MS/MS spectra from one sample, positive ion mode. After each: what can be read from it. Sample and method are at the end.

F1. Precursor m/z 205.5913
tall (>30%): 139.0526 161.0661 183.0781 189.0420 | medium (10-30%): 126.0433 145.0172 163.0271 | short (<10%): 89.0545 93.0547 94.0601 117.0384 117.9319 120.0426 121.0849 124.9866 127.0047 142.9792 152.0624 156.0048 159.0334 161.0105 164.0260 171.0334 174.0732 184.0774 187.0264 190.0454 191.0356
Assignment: No confident formula. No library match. RT 149 s.

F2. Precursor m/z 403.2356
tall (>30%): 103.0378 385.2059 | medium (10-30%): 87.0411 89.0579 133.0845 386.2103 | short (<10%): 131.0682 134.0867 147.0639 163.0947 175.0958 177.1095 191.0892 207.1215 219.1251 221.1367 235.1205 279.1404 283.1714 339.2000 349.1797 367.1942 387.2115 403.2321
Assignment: Probably not a sample metabolite as such: magnesium adduct ion, MgC14H36N4O6Na+. RT 151 s.

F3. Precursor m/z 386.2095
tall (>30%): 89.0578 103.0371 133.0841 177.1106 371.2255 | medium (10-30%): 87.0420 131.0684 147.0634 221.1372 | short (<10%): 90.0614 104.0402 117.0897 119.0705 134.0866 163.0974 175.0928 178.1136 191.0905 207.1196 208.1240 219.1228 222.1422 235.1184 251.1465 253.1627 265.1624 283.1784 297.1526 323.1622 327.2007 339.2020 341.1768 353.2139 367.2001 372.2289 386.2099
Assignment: Probably not a sample metabolite as such: magnesium adduct ion, MgC13H34N2O9+. RT 152 s.

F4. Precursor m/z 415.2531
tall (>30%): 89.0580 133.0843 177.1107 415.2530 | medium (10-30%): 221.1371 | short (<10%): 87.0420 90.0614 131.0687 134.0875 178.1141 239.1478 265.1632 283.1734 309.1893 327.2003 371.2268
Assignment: The ion is C18H39O10+. A better scan would help confirm this. Much of the strong signal is not assigned to this ion. RT 157 s.

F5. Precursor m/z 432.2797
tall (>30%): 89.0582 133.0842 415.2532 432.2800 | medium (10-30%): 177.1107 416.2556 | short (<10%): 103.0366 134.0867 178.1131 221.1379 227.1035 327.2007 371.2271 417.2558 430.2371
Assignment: [M+NH4]+ of C18H38O10; best candidate, uncertain: Nonaethylene glycol, OCCOCCOCCOCCOCCOCCOCCOCCOCCO. This ion alone may not settle the call. RT 158 s.
Peaks: m/z 177.1107 C8H17O4+; m/z 221.1379 C10H21O5+; m/z 415.2532 C18H39O10+ loss of NH3; m/z 432.2800 C18H42NO10+ (precursor)

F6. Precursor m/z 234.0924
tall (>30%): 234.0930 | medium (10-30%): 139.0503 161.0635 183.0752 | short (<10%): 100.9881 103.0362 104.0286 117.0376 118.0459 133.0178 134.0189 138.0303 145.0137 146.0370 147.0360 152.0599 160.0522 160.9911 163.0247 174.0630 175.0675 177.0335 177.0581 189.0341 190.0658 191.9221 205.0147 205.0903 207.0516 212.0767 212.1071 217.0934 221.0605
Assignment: Precursor loses C2H7N to 189.0341. No confident formula. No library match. RT 159 s.

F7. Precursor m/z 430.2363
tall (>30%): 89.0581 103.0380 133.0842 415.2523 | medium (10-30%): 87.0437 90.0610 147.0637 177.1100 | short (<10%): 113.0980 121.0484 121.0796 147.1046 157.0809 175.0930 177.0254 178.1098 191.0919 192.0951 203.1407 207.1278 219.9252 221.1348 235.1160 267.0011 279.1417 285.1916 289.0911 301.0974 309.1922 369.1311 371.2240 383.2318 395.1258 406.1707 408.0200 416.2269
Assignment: Low-mass fragments fit 103.0380 C4H7O3+, 87.0437 C4H7O2+. No confident formula. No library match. RT 161 s.

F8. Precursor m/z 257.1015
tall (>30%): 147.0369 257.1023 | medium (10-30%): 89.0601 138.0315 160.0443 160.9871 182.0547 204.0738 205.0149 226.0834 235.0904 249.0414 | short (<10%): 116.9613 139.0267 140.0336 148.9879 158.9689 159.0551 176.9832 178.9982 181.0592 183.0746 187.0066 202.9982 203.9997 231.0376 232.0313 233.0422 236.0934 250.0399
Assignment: Low-mass fragments fit 89.0601 C4H9O2+. Often a marker: 89.0601 (polyethylene glycol unit); isomers are possible. No confident formula. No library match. RT 162 s.

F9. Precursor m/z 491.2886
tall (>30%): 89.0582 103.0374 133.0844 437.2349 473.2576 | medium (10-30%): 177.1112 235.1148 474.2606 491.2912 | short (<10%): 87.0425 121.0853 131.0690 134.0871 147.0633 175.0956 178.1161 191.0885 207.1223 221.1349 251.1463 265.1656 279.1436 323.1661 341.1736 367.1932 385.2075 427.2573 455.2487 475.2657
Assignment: Ion formula probably C28H44O5P+. This spectrum alone may not be enough to confirm it. Much of the strong signal is not assigned to this ion. RT 165 s.

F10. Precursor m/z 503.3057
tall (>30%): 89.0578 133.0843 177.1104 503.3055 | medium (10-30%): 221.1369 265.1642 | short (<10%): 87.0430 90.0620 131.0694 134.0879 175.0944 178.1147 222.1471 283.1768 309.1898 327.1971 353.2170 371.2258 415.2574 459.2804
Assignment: The ion is C22H47O12+. A better scan would help confirm this. Much of the strong signal is not assigned to this ion. RT 170 s.

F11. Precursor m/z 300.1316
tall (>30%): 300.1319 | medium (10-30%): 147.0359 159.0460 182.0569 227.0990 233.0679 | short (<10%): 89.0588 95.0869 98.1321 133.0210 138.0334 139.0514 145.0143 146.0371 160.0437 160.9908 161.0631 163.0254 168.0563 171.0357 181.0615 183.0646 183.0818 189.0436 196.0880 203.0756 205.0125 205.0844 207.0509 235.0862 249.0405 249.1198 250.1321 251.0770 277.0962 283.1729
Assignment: Ion formula probably C11H19ClN7O+. A better scan would help confirm this. RT 174 s.

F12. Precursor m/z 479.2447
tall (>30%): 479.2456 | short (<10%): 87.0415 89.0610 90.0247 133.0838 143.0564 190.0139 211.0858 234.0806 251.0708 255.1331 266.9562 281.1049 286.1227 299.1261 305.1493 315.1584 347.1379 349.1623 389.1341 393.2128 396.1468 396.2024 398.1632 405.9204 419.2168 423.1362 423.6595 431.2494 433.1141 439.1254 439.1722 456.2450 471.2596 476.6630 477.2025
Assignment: Ion formula probably C20H40NaO11+. This ion alone may not settle the call. RT 180 s.

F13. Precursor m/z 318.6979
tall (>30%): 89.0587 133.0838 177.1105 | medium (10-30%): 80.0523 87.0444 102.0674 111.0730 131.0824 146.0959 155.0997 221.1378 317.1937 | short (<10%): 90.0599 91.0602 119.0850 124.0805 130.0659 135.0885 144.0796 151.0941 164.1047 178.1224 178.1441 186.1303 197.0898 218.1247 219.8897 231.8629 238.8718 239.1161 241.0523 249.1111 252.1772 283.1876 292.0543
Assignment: Low-mass fragments fit 89.0587 C4H9O2+, 87.0444 C4H7O2+. Often a marker: 89.0587 (polyethylene glycol unit); isomers are possible. No confident formula. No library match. RT 185 s.

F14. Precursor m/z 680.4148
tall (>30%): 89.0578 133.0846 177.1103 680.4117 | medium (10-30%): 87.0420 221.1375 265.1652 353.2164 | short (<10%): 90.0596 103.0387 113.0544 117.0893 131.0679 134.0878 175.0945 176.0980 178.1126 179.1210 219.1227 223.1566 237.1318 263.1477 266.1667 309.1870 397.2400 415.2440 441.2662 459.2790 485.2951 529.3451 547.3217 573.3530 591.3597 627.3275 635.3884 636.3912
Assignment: Ion formula probably C30H63O16+. The selected precursor is its M+1 isotope peak. RT 186 s.

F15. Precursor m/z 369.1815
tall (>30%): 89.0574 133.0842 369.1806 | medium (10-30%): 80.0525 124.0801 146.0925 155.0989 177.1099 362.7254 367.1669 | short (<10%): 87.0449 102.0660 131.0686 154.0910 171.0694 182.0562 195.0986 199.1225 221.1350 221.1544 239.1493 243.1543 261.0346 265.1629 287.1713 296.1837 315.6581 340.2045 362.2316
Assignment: Ion formula probably C21H25N2O4+. A better scan would help confirm this. Much of the strong signal is not assigned to this ion. RT 188 s.

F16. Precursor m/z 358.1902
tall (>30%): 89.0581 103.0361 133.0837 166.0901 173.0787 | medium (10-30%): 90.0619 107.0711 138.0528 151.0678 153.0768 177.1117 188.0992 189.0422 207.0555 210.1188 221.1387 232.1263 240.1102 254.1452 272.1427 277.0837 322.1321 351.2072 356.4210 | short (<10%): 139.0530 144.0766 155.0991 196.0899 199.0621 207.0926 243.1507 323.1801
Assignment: Probably not a sample metabolite as such: magnesium adduct ion, MgC10H30N4O8+. RT 188 s.

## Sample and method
Organism or sample type: Homo sapiens
MS platform: maXis impact HD
Study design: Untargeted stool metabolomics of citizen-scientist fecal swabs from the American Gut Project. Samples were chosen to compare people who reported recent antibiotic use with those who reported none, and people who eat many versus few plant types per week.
Material: stool (fecal swab)
Method: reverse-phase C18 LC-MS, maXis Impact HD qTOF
Extract: 90% ethanol-water
Study: American Gut Phase 1 - Metabolomics
Accession: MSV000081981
